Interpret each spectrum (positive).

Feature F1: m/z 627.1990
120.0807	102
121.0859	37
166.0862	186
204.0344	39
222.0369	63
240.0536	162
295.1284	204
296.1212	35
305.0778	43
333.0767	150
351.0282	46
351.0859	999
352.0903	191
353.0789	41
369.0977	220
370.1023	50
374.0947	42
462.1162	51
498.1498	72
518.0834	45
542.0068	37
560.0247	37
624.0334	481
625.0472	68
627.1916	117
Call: By mass alone: 166.0862 C9H12NO2+, 120.0807 C8H10N+. It comes off at 1.5 min.

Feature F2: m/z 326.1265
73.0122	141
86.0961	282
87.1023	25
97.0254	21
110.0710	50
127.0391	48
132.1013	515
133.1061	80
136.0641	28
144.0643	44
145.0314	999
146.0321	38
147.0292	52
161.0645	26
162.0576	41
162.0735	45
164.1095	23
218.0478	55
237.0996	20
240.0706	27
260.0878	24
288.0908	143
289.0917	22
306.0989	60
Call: By mass alone: 110.0710 C5H8N3+, 86.0961 C5H12N+. Often a marker: 86.0961 (leucine or isoleucine immonium); isomers are possible. Candidate ion formulas, none certain: C12H24NO7S+ (score 0.42, explains 48%). It comes off at 0.4 min.

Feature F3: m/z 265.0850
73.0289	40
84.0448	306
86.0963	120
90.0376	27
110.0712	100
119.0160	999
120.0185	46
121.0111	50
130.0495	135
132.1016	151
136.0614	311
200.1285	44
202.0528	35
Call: By mass alone: 136.0614 C5H6N5+, 132.1016 C6H14NO2+, 130.0495 C5H8NO3+, 110.0712 C5H8N3+, 86.0963 C5H12N+, 84.0448 C4H6NO+. Often a marker: 136.0614 (protonated adenine), 84.0448 (glutamate or glutamine fragment); isomers are possible. It comes off at 0.4 min.

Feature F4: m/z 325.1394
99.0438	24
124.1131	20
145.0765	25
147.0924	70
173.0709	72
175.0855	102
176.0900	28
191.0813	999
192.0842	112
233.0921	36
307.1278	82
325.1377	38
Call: [M+H]+ of C15H20N2O6, probably Quinoxalinedione + 2Methyl +, Cc1cc2[nH]c(=O)c(=O)n(CC(O)C(O)C(O)CO)c2cc1C. Class: Diazanaphthalenes. It comes off at 3.2 min.
Possible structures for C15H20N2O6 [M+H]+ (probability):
- Quinoxalinedione + 2Methyl +, Cc1cc2[nH]c(=O)c(=O)n(CC(O)C(O)C(O)CO)c2cc1C (79%)
- Cc1cc2[nH]c(=O)c(=O)[nH]c2c(CC(O)C(O)C(O)CO)c1C (5%)
- something else (16%)
Peaks:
- m/z 147.0924 C9H11N2+
- m/z 173.0709 C10H9N2O+
- m/z 175.0855 C10H11N2O+
- m/z 191.0813 C10H11N2O2+
- m/z 307.1278 C15H19N2O5+ (loss of H2O)
- m/z 325.1377 C15H21N2O6+ (precursor)

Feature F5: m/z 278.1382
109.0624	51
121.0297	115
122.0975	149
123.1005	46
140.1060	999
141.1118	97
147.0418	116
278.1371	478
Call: Best ion formula, uncertain: C15H20NO4+. This ion alone may not settle the call. It comes off at 1.4 min.
Peaks:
- m/z 140.1060 C8H14NO+
- m/z 278.1371 C15H20NO4+ (precursor)

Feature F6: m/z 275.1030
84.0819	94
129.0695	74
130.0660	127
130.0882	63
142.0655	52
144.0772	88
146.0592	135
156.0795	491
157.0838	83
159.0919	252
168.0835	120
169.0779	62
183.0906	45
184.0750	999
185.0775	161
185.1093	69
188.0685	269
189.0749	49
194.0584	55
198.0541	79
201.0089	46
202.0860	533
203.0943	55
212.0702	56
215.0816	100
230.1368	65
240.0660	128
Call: Mass differences fit H2O + NH3 to 240.0660, C2H4O2 to 215.0816, C5H7NO3 to 146.0592. By mass alone: 159.0919 C10H11N2+, 142.0655 C10H8N+, 129.0695 C10H9+. Often a marker: 159.0919 (tryptophan immonium); isomers are possible. It comes off at 1.6 min.

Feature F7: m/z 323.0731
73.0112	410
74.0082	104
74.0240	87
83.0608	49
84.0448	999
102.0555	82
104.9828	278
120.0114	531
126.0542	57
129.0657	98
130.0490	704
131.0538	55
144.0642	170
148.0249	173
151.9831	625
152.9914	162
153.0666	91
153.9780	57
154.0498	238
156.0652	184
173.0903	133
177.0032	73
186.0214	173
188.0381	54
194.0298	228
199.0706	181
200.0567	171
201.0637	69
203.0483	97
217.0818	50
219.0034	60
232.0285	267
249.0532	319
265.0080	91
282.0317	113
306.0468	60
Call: [M+H]+ of C11H18N2O5S2; best candidate, uncertain: gamma-glutamyl-S-allylmercaptocysteine, C=CCSSCC(NC(=O)CCC(N)C(=O)O)C(=O)O. Class: Carboxylic acids and derivatives. It comes off at 2.6 min.
Possible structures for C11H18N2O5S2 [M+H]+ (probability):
- gamma-glutamyl-S-allylmercaptocysteine, C=CCSSCC(NC(=O)CCC(N)C(=O)O)C(=O)O (68%)
- something else (32%)
Peaks:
- m/z 73.0112 C3H5S+
- m/z 74.0240 C2H4NO2+
- m/z 83.0608 C4H7N2+
- m/z 84.0448 C4H6NO+
- m/z 102.0555 C4H8NO2+
- m/z 104.9828 C3H5S2+
- m/z 120.0114 C3H6NO2S+
- m/z 126.0542 C6H8NO2+
- m/z 129.0657 C5H9N2O2+
- m/z 130.0490 C5H8NO3+
- m/z 148.0249 C5H10NS2+
- m/z 151.9831 C3H6NO2S2+
- m/z 153.0666 C7H9N2O2+
- m/z 153.9780 C6H4NS2+
- m/z 154.0498 C7H8NO3+
- m/z 156.0652 C7H10NO3+
- m/z 177.0032 C6H9O2S2+
- m/z 186.0214 C7H8NO3S+
- m/z 188.0381 C7H10NO3S+
- m/z 194.0298 C6H12NO2S2+
- m/z 199.0706 C8H11N2O4+
- m/z 200.0567 C9H14NS2+
- m/z 203.0483 C7H11N2O3S+
- m/z 219.0034 C10H7N2S2+
- m/z 249.0532 C8H13N2O5S+ (loss of C3H6S)
- m/z 306.0468 C11H16NO5S2+ (loss of NH3)

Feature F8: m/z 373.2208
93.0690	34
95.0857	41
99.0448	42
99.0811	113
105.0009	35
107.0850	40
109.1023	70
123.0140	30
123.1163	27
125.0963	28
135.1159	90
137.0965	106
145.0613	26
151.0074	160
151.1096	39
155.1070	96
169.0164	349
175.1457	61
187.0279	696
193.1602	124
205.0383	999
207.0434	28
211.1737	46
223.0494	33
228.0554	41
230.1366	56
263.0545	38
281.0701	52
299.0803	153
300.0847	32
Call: By mass alone: 155.1070 C9H15O2+, 137.0965 C9H13O+. It comes off at 3.6 min.

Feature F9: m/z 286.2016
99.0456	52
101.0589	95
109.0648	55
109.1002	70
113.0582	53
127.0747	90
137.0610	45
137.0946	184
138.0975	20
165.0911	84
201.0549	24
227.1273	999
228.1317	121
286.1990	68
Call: Mass differences fit C3H9N to 227.1273. By mass alone: 109.0648 C7H9O+. Candidate ion formulas, none certain: C15H28NO4+ (score 0.26, explains 33%). It comes off at 3.7 min.

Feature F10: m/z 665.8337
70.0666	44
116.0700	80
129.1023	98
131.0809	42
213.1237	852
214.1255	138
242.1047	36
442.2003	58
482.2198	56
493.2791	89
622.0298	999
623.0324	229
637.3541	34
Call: By mass alone: 129.1023 C6H13N2O+, 116.0700 C5H10NO2+. It comes off at 3.1 min.

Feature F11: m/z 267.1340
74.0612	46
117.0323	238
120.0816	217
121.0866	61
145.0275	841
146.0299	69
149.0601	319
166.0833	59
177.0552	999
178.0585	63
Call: Likely formula C13H18N2O4 ([M+H]+, ion C13H19N2O4+). It comes off at 1.0 min.
Peaks:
- m/z 145.0275 C9H5O2+
- m/z 149.0601 C9H9O2+
- m/z 177.0552 C10H9O3+ (loss of C3H10N2O)

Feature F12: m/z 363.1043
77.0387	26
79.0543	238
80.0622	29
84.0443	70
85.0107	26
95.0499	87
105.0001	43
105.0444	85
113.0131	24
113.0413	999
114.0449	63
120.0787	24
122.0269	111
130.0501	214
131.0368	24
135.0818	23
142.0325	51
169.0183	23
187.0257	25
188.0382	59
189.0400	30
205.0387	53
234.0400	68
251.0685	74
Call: Likely formula C14H22N2O5S2 ([M+H]+, ion C14H23N2O5S2+). Class: Carboxylic acids and derivatives. It comes off at 3.6 min.
Possible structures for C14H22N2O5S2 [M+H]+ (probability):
- O=C(CCC(NCC=CC=CCS)C(=O)O)NC(CS)C(=O)O (in silico) (20%)
- something else (80%)
Peaks:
- m/z 79.0543 C6H7+
- m/z 84.0443 C4H6NO+
- m/z 95.0499 C6H7O+
- m/z 105.0001 C3H5O2S+
- m/z 105.0444 C6H5N2+
- m/z 113.0413 C6H9S+
- m/z 122.0269 C3H8NO2S+
- m/z 130.0501 C5H8NO3+
- m/z 142.0325 C6H8NOS+
- m/z 188.0382 C7H10NO3S+
- m/z 234.0400 C12H12NS2+
- m/z 251.0685 C8H15N2O5S+

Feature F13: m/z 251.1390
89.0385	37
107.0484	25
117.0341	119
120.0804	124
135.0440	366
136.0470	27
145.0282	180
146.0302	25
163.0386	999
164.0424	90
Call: [M+H]+ of C13H18N2O3, probably Caffeoyl putrescin, NCCCCNC(=O)C=Cc1ccc(O)c(O)c1. Class: Cinnamic acids and derivatives. It comes off at 0.9 min.
Possible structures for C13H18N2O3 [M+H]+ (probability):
- Caffeoyl putrescin, NCCCCNC(=O)C=Cc1ccc(O)c(O)c1 (88%)
- something else (12%)
Peaks:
- m/z 117.0341 C8H5O+
- m/z 120.0804 C8H10N+
- m/z 135.0440 C8H7O2+
- m/z 163.0386 C9H7O3+ caffeoyl acylium

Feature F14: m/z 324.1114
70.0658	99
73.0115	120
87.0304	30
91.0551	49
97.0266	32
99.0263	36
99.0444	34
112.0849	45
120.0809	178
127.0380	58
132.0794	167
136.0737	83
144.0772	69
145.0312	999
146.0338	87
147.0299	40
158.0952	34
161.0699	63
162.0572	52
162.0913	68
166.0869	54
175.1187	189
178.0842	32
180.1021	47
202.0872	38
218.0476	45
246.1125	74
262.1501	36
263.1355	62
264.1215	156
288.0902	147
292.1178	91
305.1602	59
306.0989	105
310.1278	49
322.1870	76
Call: Best ion formula, uncertain: C12H22NO7S+. It comes off at 0.5 min.
Possible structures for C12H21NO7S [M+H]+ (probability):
- C=CCSCC(NCC(=O)C(O)C(O)C(O)CO)C(=O)O (41%)
- C=CCSCC(NCC1(O)OCC(O)C(O)C1O)C(=O)O (8%)
- C=CCSCC(NC1(CO)OC(CO)C(O)C1O)C(=O)O (3%)
- something else (48%)
Peaks:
- m/z 70.0658 C4H8N+
- m/z 73.0115 C3H5S+
- m/z 91.0551 C7H7+
- m/z 120.0809 C8H10N+
- m/z 127.0380 C6H7O3+
- m/z 145.0312 C6H9O2S+
- m/z 162.0572 C6H12NO2S+
- m/z 162.0913 C10H12NO+
- m/z 166.0869 C9H12NO2+
- m/z 180.1021 C10H14NO2+
- m/z 218.0476 C8H12NO4S+
- m/z 288.0902 C12H18NO5S+ (loss of 2 H2O)

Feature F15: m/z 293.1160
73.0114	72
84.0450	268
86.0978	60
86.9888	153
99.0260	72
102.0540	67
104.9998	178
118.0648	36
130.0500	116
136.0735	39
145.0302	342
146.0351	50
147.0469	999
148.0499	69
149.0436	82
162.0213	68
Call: [M+H]+ of C11H20N2O5S, probably CCCSCC(NC(=O)CCC(N)C(=O)O)C(=O)O. Class: Carboxylic acids and derivatives. It comes off at 1.3 min.
Possible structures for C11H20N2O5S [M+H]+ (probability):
- CCCSCC(NC(=O)CCC(N)C(=O)O)C(=O)O (73%)
- something else (27%)
Peaks:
- m/z 73.0114 C3H5S+
- m/z 84.0450 C4H6NO+
- m/z 86.9888 C3H3OS+
- m/z 99.0260 C5H7S+
- m/z 102.0540 C4H8NO2+
- m/z 104.9998 C3H5O2S+
- m/z 130.0500 C5H8NO3+
- m/z 147.0469 C6H11O2S+
- m/z 149.0436 C5H9O5+
- m/z 162.0213 C5H8NO3S+

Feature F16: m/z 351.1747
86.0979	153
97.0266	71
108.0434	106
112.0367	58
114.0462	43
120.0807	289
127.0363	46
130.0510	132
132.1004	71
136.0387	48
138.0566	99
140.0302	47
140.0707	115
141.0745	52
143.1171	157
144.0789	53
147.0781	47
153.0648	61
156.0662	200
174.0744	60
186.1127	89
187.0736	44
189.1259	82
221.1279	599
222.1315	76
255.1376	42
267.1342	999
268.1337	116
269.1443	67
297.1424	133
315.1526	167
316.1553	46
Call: Likely formula C14H26N2O8 ([M+H]+, ion C14H27N2O8+). Class: Carboxylic acids and derivatives. It comes off at 0.6 min.
Peaks:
- m/z 108.0434 C6H6NO+
- m/z 120.0807 C8H10N+
- m/z 136.0387 C7H6NO2+
- m/z 140.0707 C7H10NO2+
- m/z 143.1171 C7H15N2O+
- m/z 153.0648 C7H9N2O2+
- m/z 156.0662 C7H10NO3+
- m/z 186.1127 C9H16NO3+
- m/z 221.1279 C12H17N2O2+
- m/z 267.1342 C13H19N2O4+ (loss of CH8O4)

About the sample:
Source given for the study: food fermentation metagenome
Instrument: maXis
Study design: Untargeted LC-MS/MS metabolomics of a plate of fermented food samples (pickles, yogurt, tempeh, miso, bread, chocolate, salami and others) from the Global FoodOmics project. Samples are ethanol extracts with no designed treatment comparison; foods differ by type.
Preparation in this study: Standard ethanol extraction; C18 reversed-phase UHPLC, Bruker maXis Impact, positive polarity data-dependent LC-MS/MS.
Extract: ethanol
Food description: 8 Sriracha
Material: Hot_pepper_sauce
Method: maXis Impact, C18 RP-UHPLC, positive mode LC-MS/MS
Study: GFOP - Food - Plate4 fermented
